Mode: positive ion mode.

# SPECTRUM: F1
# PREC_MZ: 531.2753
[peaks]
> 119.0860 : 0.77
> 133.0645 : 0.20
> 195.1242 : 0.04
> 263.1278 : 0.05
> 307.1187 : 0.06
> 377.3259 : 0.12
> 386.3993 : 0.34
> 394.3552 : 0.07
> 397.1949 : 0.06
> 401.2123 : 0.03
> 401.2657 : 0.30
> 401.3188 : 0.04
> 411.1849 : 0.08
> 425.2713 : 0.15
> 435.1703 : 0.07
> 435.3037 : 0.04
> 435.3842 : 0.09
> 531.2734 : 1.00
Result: Best ion formula, uncertain: C33H39O6+. This ion alone may not settle the call. Elutes at 2.2 min.

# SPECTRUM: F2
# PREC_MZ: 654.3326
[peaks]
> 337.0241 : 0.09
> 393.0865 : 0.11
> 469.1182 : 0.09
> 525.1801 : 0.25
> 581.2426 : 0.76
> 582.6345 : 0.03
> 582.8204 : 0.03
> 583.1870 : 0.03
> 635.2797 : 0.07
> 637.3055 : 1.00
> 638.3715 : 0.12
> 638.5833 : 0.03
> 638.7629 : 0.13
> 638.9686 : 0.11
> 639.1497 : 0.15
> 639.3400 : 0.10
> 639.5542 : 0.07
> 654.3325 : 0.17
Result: Best ion formula, uncertain: C33H54NO8P2+. The call may need more than this one scan. Elutes at 2.7 min.
Peak assignments: 337.0241 C11H15O8P2+; 393.0865 C15H23O8P2+; 469.1182 C21H27O8P2+ (C12H27N lost); 525.1801 C25H35O8P2+ (C8H19N lost); 581.2426 C29H43O8P2+ (C4H11N lost); 637.3055 C33H51O8P2+ (NH3 lost); 654.3325 C33H54NO8P2+ (precursor)
Ranked candidates for C33H50O8P2 [M+NH4]+: 0.34 CC(C)(C)c1ccc(OP2(=O)OCC3(CO2)COP(=O)(Oc2ccc(C(C)(C)C)cc2C(C)(C)C)OC3)c(C(C)(C)C)c1; 0.66 something else

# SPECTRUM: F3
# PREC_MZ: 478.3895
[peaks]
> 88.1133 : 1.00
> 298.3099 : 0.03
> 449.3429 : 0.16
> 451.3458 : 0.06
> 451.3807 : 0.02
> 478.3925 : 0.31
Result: The ion is C29H52NO4+. This scan alone may not settle the call. Elutes at 3.6 min.

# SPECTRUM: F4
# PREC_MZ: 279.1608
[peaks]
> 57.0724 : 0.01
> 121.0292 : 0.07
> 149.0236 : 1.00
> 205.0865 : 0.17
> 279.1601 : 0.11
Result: Tentatively Dibutyl phthalate, CCCCOC(=O)c1ccccc1C(=O)OCCCC or a related isomer (C16H22O4, [M+H]+). Class: Benzene and substituted derivatives. Elutes at 3.1 min.
Peak assignments: 121.0292 C7H5O2+ (C9H18O2 lost); 149.0236 C8H5O3+ (C8H18O lost); 205.0865 C12H13O3+ (C4H10O lost); 279.1601 C16H23O4+ (precursor)
Ranked candidates for C16H22O4 [M+H]+: 0.41 Dibutyl phthalate, CCCCOC(=O)c1ccccc1C(=O)OCCCC; 0.07 Octyl hydrogen phthalate, CCCCCCCCOC(=O)c1ccccc1C(=O)O; 0.07 Diisobutyl phthalate, CC(C)COC(=O)c1ccccc1C(=O)OCC(C)C; 0.06 Butyl isobutyl phthalate, CCCCOC(=O)c1ccccc1C(=O)OCC(C)C; 0.39 something else

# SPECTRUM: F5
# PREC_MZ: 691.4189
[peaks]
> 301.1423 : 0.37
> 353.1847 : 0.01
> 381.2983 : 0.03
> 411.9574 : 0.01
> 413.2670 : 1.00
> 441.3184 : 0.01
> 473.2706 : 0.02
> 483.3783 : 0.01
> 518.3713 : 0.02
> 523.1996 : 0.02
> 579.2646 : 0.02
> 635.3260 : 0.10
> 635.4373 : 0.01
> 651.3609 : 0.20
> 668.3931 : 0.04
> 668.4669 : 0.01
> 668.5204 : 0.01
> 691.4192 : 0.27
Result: Ion C40H60NaO8+, likely [M+Na]+ of C40H60O8; structure open. This scan alone may not settle the call. Elutes at 3.8 min.
Peak assignments: 301.1423 C16H22NaO4+; 413.2670 C24H38NaO4+; 691.4192 C40H60NaO8+ (precursor)
Ranked candidates for C40H60O8 [M+Na]+: 0.10 CCC(C)C(=O)c1c(O)c(CC=C(C)C)c(O)c(C(CCCCC(C)C)c2c(O)c(CC=C(C)C)c(O)c(C(O)C(C)CC)c2O)c1O (in silico); 0.90 something else

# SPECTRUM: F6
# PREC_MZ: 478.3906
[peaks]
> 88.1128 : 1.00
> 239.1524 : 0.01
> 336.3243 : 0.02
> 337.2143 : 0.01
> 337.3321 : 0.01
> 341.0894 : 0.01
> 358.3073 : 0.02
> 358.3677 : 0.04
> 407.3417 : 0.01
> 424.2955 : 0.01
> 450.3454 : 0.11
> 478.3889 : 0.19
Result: Ranked ion formulas (unconfirmed): C29H52NO4+, score 0.62. Top candidate: [M+H]+ of C29H51NO4. Under C29H52NO4+: peaks explained: 358.3677 C22H48NO2+, 88.1128 C5H14N+. Elutes at 3.8 min.

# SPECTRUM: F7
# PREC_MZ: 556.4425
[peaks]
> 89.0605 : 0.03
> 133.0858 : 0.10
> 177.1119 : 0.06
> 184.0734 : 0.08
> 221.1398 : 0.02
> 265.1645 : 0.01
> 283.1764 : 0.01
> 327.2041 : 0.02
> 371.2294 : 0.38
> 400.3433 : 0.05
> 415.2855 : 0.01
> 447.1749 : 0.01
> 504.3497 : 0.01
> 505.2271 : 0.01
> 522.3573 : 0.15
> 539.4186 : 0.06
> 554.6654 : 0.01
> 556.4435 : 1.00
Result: Tentatively Octaethylene glycol monododecyl ether, CCCCCCCCCCCCOCCOCCOCCOCCOCCOCCOCCOCCO or a related isomer (C28H58O9, [M+NH4]+). Class: Organooxygen compounds. Elutes at 1.5 min.
Peak assignments: 89.0605 C4H9O2+; 133.0858 C6H13O3+; 177.1119 C8H17O4+; 184.0734 C9H12O4+•; 221.1398 C10H21O5+; 371.2294 C16H35O9+ (C12H27N lost); 539.4186 C28H59O9+ (NH3 lost); 556.4435 C28H62NO9+ (precursor)
Ranked candidates for C28H58O9 [M+NH4]+: 0.69 Octaethylene glycol monododecyl ether, CCCCCCCCCCCCOCCOCCOCCOCCOCCOCCOCCOCCO; 0.31 something else

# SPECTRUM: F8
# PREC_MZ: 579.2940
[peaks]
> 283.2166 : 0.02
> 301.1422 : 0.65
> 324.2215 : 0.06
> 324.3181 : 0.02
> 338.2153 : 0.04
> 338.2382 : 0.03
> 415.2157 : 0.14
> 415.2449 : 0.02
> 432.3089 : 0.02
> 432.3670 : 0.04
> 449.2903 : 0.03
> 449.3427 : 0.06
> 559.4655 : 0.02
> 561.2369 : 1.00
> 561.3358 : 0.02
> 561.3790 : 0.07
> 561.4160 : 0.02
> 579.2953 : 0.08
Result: Best ion formula, uncertain: C32H44NaO8+. Much of the strong signal is not assigned to this ion. Elutes at 2.9 min.

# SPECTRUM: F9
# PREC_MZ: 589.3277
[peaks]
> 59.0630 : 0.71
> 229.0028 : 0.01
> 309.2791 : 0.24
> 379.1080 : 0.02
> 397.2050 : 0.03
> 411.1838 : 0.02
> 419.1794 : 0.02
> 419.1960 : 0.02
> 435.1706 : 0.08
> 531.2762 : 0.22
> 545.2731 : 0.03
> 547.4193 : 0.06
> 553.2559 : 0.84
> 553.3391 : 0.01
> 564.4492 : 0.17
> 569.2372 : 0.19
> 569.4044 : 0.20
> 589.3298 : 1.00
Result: Best ion formula, uncertain: C35H45N2O6+. This ion alone may not settle the call. Much of the strong signal is not assigned to this ion. Elutes at 3.0 min.

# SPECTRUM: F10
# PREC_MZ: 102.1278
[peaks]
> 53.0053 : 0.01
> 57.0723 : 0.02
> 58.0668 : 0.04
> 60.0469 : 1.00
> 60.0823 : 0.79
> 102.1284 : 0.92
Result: Best ion formula, uncertain: C6H16N+. Much of the strong signal is not assigned to this ion. Elutes at 1.2 min.

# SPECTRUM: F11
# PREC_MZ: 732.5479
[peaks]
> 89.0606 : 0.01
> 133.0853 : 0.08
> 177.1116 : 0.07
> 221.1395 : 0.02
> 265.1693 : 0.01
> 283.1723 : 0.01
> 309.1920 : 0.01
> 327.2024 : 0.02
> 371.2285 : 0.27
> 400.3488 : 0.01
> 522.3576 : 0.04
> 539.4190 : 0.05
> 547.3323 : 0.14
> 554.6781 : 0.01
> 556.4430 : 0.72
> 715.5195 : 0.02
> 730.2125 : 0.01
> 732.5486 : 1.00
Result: Best ion formula, uncertain: C36H78NO13+. Elutes at 1.5 min.

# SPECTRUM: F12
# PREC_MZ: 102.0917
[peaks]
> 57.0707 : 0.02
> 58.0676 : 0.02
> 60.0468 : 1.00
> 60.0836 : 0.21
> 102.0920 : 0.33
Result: Best ion formula, uncertain: C5H12NO+. Much of the strong signal is not assigned to this ion. Elutes at 3.1 min.

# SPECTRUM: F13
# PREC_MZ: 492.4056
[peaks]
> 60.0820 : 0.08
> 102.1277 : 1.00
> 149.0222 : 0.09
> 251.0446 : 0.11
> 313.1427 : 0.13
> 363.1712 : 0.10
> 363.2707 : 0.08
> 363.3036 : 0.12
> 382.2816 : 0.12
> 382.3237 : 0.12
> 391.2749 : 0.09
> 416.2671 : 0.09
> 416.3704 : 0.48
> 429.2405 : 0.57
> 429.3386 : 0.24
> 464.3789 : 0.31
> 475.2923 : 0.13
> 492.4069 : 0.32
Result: Best ion formula, uncertain: C30H54NO4+. Elutes at 3.5 min.

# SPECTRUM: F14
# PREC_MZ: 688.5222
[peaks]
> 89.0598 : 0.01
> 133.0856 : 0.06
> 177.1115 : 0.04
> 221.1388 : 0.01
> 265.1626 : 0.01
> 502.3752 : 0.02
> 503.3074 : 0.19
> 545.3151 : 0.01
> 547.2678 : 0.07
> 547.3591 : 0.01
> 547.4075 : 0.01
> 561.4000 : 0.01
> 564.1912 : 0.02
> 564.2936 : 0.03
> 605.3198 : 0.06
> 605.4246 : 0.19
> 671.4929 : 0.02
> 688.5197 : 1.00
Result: Ion C34H74NO12+, likely [M+NH4]+ of C34H70O12; structure open. Elutes at 1.4 min.

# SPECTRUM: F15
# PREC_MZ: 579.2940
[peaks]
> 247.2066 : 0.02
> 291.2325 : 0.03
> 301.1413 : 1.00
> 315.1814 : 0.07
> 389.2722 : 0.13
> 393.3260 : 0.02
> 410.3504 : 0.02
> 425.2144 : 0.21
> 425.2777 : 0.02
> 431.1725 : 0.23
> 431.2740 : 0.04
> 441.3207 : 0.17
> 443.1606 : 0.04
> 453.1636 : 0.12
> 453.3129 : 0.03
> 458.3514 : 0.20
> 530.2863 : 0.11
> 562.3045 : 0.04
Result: Best ion formula, uncertain: C32H44NaO8+. Elutes at 1.5 min.
Peak assignments: 301.1413 C16H22NaO4+; 315.1814 C16H27O6+; 425.2144 C20H34NaO8+ (C12H10 lost); 431.1725 C23H27O8+ (C9H17Na lost)

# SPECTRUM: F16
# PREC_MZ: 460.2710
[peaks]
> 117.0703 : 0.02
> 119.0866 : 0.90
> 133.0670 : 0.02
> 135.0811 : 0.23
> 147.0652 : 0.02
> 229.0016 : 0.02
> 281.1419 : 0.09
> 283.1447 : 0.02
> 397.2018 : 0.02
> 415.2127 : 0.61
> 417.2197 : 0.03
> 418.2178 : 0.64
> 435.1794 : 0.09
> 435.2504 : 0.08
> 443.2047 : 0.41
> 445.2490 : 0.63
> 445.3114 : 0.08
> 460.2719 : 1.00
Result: Mass differences fit C2H7N to 415.2127. By mass alone: 135.0811 C9H11O+, 119.0866 C9H11+. Elutes at 0.7 min.

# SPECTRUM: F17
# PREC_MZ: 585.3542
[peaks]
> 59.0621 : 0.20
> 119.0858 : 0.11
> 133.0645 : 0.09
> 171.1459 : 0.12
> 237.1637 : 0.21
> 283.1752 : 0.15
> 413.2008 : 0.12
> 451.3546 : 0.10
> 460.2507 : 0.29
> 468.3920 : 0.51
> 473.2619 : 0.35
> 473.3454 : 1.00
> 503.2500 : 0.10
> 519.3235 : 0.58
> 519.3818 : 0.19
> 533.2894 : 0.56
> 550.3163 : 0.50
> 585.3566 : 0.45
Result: Mass differences fit H2O + NH3 to 550.3163. By mass alone: 119.0858 C9H11+. Elutes at 1.6 min.

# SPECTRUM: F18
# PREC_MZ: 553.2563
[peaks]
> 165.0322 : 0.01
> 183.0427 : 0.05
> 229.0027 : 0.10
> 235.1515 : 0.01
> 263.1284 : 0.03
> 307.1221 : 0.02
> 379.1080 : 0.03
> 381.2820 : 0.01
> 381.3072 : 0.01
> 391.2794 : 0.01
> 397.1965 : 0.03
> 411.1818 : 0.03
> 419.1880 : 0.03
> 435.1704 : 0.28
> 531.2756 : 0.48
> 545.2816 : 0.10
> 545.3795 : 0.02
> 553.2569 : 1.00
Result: Best ion formula, uncertain: C33H38NaO6+. This ion alone may not settle the call. Elutes at 3.0 min.

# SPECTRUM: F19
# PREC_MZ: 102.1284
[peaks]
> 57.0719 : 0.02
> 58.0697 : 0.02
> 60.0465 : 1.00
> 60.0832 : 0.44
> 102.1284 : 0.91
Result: Best ion formula, uncertain: C6H16N+. Much of the strong signal is not assigned to this ion. Elutes at 3.8 min.

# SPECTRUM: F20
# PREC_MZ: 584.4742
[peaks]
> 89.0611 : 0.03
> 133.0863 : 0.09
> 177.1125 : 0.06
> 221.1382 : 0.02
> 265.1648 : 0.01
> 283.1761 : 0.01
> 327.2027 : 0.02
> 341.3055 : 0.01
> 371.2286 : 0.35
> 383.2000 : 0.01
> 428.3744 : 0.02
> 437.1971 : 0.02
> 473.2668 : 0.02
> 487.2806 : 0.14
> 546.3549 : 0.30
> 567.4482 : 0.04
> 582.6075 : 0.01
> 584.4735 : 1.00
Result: Tentatively CCCCCCCCCCCCCCOCCOCCOCCOCCOCCOCCOCCOCCO or a related isomer (C30H62O9, [M+NH4]+). Class: Organooxygen compounds. Elutes at 2.3 min.
Peak assignments: 133.0863 C6H13O3+; 177.1125 C8H17O4+; 221.1382 C10H21O5+; 327.2027 C14H31O8+; 371.2286 C16H35O9+; 567.4482 C30H63O9+ (NH3 lost); 584.4735 C30H66NO9+ (precursor)
Ranked candidates for C30H62O9 [M+NH4]+: 0.42 CCCCCCCCCCCCCCOCCOCCOCCOCCOCCOCCOCCOCCO; 0.05 CCCCCCCCCCCCC(C)OCCOCCOCCOCCOCCOCCOCCOCCO (in silico); 0.53 something else

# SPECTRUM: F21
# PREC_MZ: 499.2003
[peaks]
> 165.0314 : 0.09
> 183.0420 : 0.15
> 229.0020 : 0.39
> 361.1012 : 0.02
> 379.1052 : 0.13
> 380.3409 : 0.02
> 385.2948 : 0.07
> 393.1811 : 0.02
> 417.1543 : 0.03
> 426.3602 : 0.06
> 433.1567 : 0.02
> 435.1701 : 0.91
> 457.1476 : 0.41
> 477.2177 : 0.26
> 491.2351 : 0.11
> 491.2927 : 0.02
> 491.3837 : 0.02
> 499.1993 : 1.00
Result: Best ion formula, uncertain: C22H38NaO7P2+. This ion alone may not settle the call. Elutes at 1.8 min.
Peak assignments: 379.1052 C13H26NaO7P2+ (C9H12 lost); 499.1993 C22H38NaO7P2+ (precursor)

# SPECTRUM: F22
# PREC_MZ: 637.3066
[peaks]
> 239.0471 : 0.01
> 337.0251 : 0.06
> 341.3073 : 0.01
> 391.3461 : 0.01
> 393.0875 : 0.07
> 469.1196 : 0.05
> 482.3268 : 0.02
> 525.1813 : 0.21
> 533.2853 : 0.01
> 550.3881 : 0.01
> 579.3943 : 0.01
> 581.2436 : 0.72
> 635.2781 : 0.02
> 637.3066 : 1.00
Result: Best ion formula, uncertain: C33H51O8P2+. This ion alone may not settle the call. Elutes at 2.5 min.
Peak assignments: 337.0251 C11H15O8P2+; 393.0875 C15H23O8P2+; 469.1196 C21H27O8P2+ (C12H24 lost); 525.1813 C25H35O8P2+ (C8H16 lost); 581.2436 C29H43O8P2+ (C4H8 lost); 637.3066 C33H51O8P2+ (precursor)

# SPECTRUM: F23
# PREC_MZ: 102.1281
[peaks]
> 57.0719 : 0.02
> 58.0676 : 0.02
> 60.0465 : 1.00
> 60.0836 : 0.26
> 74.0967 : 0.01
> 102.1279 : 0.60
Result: Best ion formula, uncertain: C6H16N+. Much of the strong signal is not assigned to this ion. Elutes at 1.7 min.

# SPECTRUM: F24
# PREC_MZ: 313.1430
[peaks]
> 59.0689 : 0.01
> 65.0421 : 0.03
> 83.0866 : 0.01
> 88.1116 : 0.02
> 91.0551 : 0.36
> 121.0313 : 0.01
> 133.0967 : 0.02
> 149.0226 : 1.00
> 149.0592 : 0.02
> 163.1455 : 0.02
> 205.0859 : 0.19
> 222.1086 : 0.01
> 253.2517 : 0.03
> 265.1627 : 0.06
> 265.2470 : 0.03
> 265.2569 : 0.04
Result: The ion is C19H21O4+. This scan alone may not settle the call. Elutes at 3.0 min.

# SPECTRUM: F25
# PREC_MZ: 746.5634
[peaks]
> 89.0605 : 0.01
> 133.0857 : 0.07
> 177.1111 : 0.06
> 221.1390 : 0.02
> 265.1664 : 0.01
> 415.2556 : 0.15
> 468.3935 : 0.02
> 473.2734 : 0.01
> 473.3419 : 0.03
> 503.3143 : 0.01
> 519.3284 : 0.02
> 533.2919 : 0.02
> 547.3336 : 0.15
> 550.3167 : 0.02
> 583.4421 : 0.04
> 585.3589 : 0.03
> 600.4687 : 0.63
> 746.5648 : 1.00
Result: Best ion formula, uncertain: C37H80NO13+. The call may need more than this one scan. Elutes at 1.7 min.

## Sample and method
Organism or sample type: Mus musculus
Time: 1 year old
Material: retinal tissue
Genotype: Abca1/Abcg1 double knockout, rod specific
Project: Metabolomics Workbench ST000682 - GNPS - Retinal tissue knockout to study efflux of cholesterol (AGCA1/G1 double KO - TY and LysM cre) - part II
Repository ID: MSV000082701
